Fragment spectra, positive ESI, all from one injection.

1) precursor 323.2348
1) 116.995 : 114
2) 113.132 : 108 C8H17+
3) 98.984 : 999 H4O4P+
Annotation: Tentatively Bis(2-ethylhexyl) phosphate, CCCCC(CC)COP(=O)(O)OCC(CC)CCCC (C16H35O4P, [M+H]+). Class: Organic phosphoric acids and derivatives. Elutes at 7.8 min.
Chance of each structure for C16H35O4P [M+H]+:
  0.62 Bis(2-ethylhexyl) phosphate, CCCCC(CC)COP(=O)(O)OCC(CC)CCCC
  0.38 other

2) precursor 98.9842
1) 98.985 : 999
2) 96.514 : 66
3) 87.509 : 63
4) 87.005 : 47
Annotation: Tentative composition H4O4P+. May be an in-source fragment. Elutes at 7.8 min.

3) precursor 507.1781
1) 507.179 : 999 C30H28NaO6+ precursor
2) 488.200 : 11
3) 487.202 : 17
4) 453.186 : 8
5) 452.185 : 25
6) 266.153 : 23
7) 266.085 : 28
8) 265.084 : 207
9) 189.055 : 9 C11H9O3+
Annotation: Tentative composition C30H28NaO6+. Elutes at 7.8 min.

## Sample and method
Organism: Citrus sinensis
Mass spectrometer: maXis 4G
Preparation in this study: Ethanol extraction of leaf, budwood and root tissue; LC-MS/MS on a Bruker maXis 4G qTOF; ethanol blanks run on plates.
Study design: Ethanol extracts of sweet orange (Citrus sinensis) trees from Florida orchards were profiled by LC-MS to study citrus greening (HLB). Trees classed as survivors, sick or non-survivors were sampled across groves, rootstocks and scions, in leaf, budwood and root tissue over two years.
Strain: Valencia scion
Extract: ethanol
Material: Roots
Disease rating: 2.5
Setting: orchard grove
Genotype: rootstock Swingle
Project: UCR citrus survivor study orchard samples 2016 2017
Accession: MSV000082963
